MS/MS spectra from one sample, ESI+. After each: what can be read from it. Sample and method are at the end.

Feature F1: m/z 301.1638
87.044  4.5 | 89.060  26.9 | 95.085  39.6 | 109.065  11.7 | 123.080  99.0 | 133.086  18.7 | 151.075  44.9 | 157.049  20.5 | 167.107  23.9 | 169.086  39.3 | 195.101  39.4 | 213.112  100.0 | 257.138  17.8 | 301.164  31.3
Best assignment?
Best ion formula, uncertain: C15H25O6+. This ion alone may not settle the call. Estimated probability 0.54. tR 3.6 min.
Peak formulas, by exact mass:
m/z 301.164 C15H25O6+ (precursor)
m/z 257.138 C13H21O5+
m/z 213.112 C11H17O4+
m/z 195.101 C11H15O3+
m/z 169.086 C9H13O3+
m/z 167.107 C10H15O2+
m/z 157.049 C7H9O4+
m/z 151.075 C9H11O2+
m/z 133.086 C6H13O3+
m/z 123.080 C8H11O+
m/z 109.065 C7H9O+
m/z 95.085 C7H11+
m/z 89.060 C4H9O2+
m/z 87.044 C4H7O2+

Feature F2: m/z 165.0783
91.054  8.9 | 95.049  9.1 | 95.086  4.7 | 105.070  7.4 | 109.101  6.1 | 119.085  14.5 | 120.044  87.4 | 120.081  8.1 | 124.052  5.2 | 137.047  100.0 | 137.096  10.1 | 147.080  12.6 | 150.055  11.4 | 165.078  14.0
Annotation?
Losses from the precursor: C2H4 to 137.047. Fragments with one fitting formula: 120.081 C8H10N+, 119.085 C9H11+, 105.070 C8H9+, 95.049 C6H7O+, 91.054 C7H7+. No confident formula. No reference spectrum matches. tR 3.7 min.

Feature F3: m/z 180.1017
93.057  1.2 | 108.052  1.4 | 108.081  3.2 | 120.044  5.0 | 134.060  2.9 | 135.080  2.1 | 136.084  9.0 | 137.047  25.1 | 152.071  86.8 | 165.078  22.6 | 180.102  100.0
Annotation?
[M+H]+ of C10H13NO2; best candidate, uncertain: ethyl 4-(methylamino)benzoate, CCOC(=O)c1ccc(NC)cc1. Likely class: Benzene and substituted derivatives. Estimated probability 0.54. tR 3.7 min.
Peak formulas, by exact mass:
m/z 180.102 C10H14NO2+ (precursor)
m/z 165.078 C9H11NO2+•
m/z 152.071 C8H10NO2+
m/z 137.047 C7H7NO2+•
m/z 120.044 C7H6NO+
Candidates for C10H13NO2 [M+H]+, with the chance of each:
ethyl 4-(methylamino)benzoate, CCOC(=O)c1ccc(NC)cc1, p=54%
other, p=46%

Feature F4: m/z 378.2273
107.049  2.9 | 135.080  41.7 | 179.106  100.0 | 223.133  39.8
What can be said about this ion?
Likely CC(C)(c1ccc(OCCO)cc1)c1ccc(OCCOCCO)cc1 (C21H28O5, [M+NH4]+). Likely class: Benzene and substituted derivatives. Estimated probability 0.81. tR 3.8 min.
Peak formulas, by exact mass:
m/z 223.133 C13H19O3+
m/z 179.106 C11H15O2+
m/z 135.080 C9H11O+
Candidates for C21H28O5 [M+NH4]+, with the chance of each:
CC(C)(c1ccc(OCCO)cc1)c1ccc(OCCOCCO)cc1, p=81%
other, p=19%

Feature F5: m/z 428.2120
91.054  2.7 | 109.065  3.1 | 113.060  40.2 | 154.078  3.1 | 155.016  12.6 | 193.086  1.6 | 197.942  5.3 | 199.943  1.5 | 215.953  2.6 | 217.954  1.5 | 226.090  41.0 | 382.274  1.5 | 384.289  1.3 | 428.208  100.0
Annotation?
Fragments with one fitting formula: 113.060 C6H9O2+, 109.065 C7H9O+, 91.054 C7H7+. No confident formula. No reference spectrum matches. tR 3.8 min.

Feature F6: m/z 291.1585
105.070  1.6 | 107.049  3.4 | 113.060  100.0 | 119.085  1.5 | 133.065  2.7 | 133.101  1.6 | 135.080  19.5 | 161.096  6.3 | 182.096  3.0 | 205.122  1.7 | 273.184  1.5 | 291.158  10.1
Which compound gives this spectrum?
Best ion formula, uncertain: C17H23O4+. This spectrum alone may not be enough to confirm it. Estimated probability 0.54. tR 3.9 min.
Peak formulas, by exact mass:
m/z 291.158 C17H23O4+ (precursor)
m/z 161.096 C11H13O+
m/z 135.080 C9H11O+
m/z 113.060 C6H9O2+

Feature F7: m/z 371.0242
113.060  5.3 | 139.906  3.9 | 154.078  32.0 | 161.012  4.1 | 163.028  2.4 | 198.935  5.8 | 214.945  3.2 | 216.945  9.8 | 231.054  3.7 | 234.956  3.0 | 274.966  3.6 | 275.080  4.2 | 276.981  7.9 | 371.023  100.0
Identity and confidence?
Reads as inorganic or metal-containing ion. Estimated probability 0.80. tR 4.0 min.

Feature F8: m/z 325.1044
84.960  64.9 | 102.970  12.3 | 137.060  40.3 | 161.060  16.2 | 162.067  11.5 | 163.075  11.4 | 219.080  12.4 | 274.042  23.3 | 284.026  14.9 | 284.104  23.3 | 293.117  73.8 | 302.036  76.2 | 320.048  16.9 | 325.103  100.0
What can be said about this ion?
Best ion formula, uncertain: C17H18NaO5+. A better scan would help confirm this. tR 4.0 min.

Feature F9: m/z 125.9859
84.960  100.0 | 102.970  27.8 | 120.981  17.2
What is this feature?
Likely calcium adduct ion: CaC3H4NO2+. Estimated probability 0.65. tR 4.0 min.

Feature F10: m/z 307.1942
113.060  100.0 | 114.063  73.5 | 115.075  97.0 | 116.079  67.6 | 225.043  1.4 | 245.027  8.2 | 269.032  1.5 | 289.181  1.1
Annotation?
Best ion formula, uncertain: C14H28NO6+. The selected precursor is its M+1 isotope peak. Estimated probability 0.62. tR 4.0 min.

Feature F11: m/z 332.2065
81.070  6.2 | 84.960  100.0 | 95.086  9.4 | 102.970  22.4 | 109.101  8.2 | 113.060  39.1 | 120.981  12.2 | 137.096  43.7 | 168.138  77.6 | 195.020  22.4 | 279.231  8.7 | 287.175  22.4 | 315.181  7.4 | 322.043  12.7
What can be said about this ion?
Best ion formula, uncertain: C16H30NO6+. A better scan would help confirm this. tR 4.0 min.

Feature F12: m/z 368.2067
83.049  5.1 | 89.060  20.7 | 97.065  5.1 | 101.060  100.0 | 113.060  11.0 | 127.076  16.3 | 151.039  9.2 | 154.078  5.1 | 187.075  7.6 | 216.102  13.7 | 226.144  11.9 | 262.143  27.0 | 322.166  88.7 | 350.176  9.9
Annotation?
Best ion formula, uncertain: C19H30NO6+. Estimated probability 0.68. tR 4.1 min.
Peak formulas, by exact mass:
m/z 322.166 C17H24NO5+
m/z 262.143 C15H20NO3+
m/z 226.144 C12H20NO3+
m/z 187.075 C12H11O2+
m/z 151.039 C8H7O3+
m/z 127.076 C7H11O2+
m/z 113.060 C6H9O2+
m/z 101.060 C5H9O2+
m/z 97.065 C6H9O+
m/z 89.060 C4H9O2+
m/z 83.049 C5H7O+

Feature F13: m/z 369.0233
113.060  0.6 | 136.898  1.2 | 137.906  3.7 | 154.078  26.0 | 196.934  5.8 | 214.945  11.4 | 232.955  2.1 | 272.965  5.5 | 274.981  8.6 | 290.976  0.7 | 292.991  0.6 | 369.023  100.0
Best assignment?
Reads as inorganic or metal-containing ion. Estimated probability 0.80. tR 4.1 min.

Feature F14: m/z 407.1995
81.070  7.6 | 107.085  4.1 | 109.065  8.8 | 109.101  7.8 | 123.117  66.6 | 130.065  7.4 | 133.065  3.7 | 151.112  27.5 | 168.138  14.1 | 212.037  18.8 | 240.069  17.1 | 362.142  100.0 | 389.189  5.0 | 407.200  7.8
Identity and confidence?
Best ion formula, uncertain: C21H31N2O4S+. Estimated probability 0.86. tR 4.2 min.
Peak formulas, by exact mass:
m/z 407.200 C21H31N2O4S+ (precursor)
m/z 389.189 C21H29N2O3S+
m/z 362.142 C19H24NO4S+
m/z 240.069 C11H14NO3S+
m/z 212.037 C9H10NO3S+
m/z 168.138 C10H18NO+
m/z 151.112 C10H15O+
m/z 130.065 C9H8N+
m/z 123.117 C9H15+
m/z 109.101 C8H13+
m/z 109.065 C7H9O+
m/z 107.085 C8H11+
m/z 81.070 C6H9+

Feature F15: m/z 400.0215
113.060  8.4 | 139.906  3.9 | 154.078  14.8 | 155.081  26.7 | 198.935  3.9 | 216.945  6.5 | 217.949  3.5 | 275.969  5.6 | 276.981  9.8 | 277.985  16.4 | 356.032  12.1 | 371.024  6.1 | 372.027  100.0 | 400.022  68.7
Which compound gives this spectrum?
Losses from the precursor: CO to 372.027, CO2 to 356.032. Fragments with one fitting formula: 155.081 C7H11N2O2+, 113.060 C6H9O2+. No confident formula. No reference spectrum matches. tR 4.2 min.

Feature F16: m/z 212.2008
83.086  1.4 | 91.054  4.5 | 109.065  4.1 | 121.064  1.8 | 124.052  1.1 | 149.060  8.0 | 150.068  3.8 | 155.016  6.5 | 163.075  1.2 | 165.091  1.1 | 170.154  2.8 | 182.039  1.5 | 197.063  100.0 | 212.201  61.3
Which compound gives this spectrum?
Best ion formula, uncertain: C13H26NO+. A better scan would help confirm this. tR 4.2 min.

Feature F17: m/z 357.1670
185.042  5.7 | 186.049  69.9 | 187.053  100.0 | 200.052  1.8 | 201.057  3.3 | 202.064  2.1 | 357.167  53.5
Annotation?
Best ion formula, uncertain: C19H26NaO5+. This ion alone may not settle the call. tR 4.2 min.

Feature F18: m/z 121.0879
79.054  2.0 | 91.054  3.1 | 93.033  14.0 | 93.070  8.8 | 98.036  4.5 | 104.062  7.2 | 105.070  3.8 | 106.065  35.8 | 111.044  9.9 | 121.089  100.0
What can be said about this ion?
Losses from the precursor: NH3 to 104.062. Fragments with one fitting formula: 106.065 C7H8N+, 105.070 C8H9+, 93.070 C7H9+, 91.054 C7H7+, 79.054 C6H7+. No confident formula. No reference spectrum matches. tR 4.3 min.

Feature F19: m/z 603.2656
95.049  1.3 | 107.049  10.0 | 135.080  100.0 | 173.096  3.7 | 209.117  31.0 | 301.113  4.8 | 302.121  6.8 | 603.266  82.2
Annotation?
Fragments with one fitting formula: 135.080 C9H11O+, 107.049 C7H7O+. Formula candidates: C28H43O14+ 0.36. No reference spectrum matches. tR 4.3 min.

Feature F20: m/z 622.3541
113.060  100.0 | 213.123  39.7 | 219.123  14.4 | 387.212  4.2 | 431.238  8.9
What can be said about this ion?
Formula candidates: C28H52N3O12+ 0.71. If C28H52N3O12+: assigned ions: 431.238 C20H35N2O8+, 387.212 C18H31N2O7+, 219.123 C10H19O5+, 213.123 C10H17N2O3+, 113.060 C6H9O2+. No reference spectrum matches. tR 4.3 min.

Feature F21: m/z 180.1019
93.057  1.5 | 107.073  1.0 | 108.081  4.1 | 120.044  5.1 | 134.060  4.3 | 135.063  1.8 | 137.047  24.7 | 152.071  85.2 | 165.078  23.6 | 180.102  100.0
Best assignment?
[M+H]+ of C10H13NO2; best candidate, uncertain: ethyl 4-(methylamino)benzoate, CCOC(=O)c1ccc(NC)cc1. Likely class: Benzene and substituted derivatives. Estimated probability 0.54. tR 4.3 min.
Peak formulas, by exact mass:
m/z 180.102 C10H14NO2+ (precursor)
m/z 165.078 C9H11NO2+•
m/z 152.071 C8H10NO2+
m/z 137.047 C7H7NO2+•
m/z 134.060 C8H8NO+
m/z 120.044 C7H6NO+
m/z 108.081 C7H10N+
Candidates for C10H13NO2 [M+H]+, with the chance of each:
ethyl 4-(methylamino)benzoate, CCOC(=O)c1ccc(NC)cc1, p=54%
other, p=46%

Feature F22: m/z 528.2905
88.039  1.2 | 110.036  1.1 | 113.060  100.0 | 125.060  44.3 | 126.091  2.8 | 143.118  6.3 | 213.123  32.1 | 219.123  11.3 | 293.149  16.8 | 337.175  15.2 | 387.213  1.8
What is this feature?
Best ion formula, uncertain: C25H42N3O9+. This ion alone may not settle the call. Estimated probability 0.57. tR 4.4 min.
Peak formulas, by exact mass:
m/z 337.175 C17H25N2O5+
m/z 293.149 C15H21N2O4+
m/z 219.123 C10H19O5+
m/z 213.123 C10H17N2O3+
m/z 143.118 C7H15N2O+
m/z 125.060 C7H9O2+
m/z 113.060 C6H9O2+

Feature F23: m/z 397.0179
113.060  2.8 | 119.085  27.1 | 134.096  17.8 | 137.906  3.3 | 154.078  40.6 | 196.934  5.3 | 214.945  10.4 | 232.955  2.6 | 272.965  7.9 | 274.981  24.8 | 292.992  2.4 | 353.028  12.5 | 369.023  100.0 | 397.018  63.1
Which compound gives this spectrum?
Losses from the precursor: CO to 369.023, CO2 to 353.028. Fragments with one fitting formula: 134.096 C9H12N+, 119.085 C9H11+. Formula candidates: C19H14BrN2O3+ 0.41. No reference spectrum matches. tR 4.5 min.

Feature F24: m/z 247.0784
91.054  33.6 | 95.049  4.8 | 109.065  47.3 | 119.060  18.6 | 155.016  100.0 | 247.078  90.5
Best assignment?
[M+H]+ of C14H14O2S; best candidate, uncertain: 1-methyl-4-(4-methylphenyl)sulfonylbenzene, Cc1ccc(S(=O)(=O)c2ccc(C)cc2)cc1. Likely class: Benzene and substituted derivatives. Estimated probability 0.63. tR 4.5 min.
Peak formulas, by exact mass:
m/z 247.078 C14H15O2S+ (precursor)
m/z 155.016 C7H7O2S+
m/z 109.065 C7H9O+
m/z 95.049 C6H7O+
m/z 91.054 C7H7+
Candidates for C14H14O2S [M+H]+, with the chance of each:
1-methyl-4-(4-methylphenyl)sulfonylbenzene, Cc1ccc(S(=O)(=O)c2ccc(C)cc2)cc1, p=63%
1-methyl-2-(2-methylphenyl)sulfonylbenzene, Cc1ccccc1S(=O)(=O)c1ccccc1C, p=4%
1-methyl-3-(3-methylphenyl)sulfonylbenzene, Cc1cccc(S(=O)(=O)c2cccc(C)c2)c1, p=3%
other, p=30%

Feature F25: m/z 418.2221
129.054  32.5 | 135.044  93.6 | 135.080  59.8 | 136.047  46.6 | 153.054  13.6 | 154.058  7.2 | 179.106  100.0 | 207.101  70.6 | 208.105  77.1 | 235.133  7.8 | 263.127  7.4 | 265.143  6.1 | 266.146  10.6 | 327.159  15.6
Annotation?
Best ion formula, uncertain: C23H32NO6+. Estimated probability 0.60. tR 4.5 min.
Peak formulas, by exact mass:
m/z 327.159 C20H23O4+
m/z 265.143 C15H21O4+
m/z 263.127 C15H19O4+
m/z 235.133 C14H19O3+
m/z 207.101 C12H15O3+
m/z 179.106 C11H15O2+
m/z 153.054 C8H9O3+
m/z 135.080 C9H11O+
m/z 135.044 C8H7O2+
m/z 129.054 C6H9O3+

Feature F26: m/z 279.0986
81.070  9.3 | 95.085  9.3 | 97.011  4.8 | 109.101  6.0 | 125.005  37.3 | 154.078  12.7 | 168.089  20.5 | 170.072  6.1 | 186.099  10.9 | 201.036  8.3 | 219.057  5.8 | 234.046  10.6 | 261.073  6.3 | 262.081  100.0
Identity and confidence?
Fragments with one fitting formula: 109.101 C8H13+, 95.085 C7H11+, 81.070 C6H9+. No confident formula. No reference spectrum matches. tR 4.5 min.

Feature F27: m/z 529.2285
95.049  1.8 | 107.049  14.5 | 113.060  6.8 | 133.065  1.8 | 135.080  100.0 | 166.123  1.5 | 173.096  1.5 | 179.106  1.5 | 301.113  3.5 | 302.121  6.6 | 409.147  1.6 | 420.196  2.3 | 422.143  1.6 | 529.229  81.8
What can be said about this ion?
Fragments with one fitting formula: 135.080 C9H11O+, 113.060 C6H9O2+, 107.049 C7H7O+. No confident formula. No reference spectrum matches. tR 4.6 min.

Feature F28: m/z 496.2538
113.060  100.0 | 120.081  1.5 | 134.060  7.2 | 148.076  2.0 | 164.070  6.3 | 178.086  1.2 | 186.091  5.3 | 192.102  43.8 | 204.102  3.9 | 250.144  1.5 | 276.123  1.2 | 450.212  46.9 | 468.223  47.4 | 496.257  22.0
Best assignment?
Best ion formula, uncertain: C25H38NO9+. Estimated probability 0.51. tR 4.7 min.
Peak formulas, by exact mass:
m/z 496.257 C25H38NO9+ (precursor)
m/z 468.223 C23H34NO9+
m/z 450.212 C23H32NO8+
m/z 192.102 C11H14NO2+
m/z 186.091 C12H12NO+
m/z 164.070 C9H10NO2+
m/z 134.060 C8H8NO+
m/z 113.060 C6H9O2+

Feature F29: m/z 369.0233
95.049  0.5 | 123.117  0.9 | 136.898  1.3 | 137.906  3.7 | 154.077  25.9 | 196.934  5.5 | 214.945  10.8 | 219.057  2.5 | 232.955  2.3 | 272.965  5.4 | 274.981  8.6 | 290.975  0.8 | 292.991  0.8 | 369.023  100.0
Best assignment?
Reads as inorganic or metal-containing ion. Estimated probability 0.80. tR 4.7 min.

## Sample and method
Organism: Homo sapiens
Instrument: Q Exactive
Study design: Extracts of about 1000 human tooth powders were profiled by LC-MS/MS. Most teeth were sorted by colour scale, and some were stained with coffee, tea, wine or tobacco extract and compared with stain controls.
Clinical group: no disease reported
Material: tooth powder
Method: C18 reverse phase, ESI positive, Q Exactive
Extract: methanol-water (1:1)
Study: phase2 1000 teeth
Tags: Teeth, Stains
Repository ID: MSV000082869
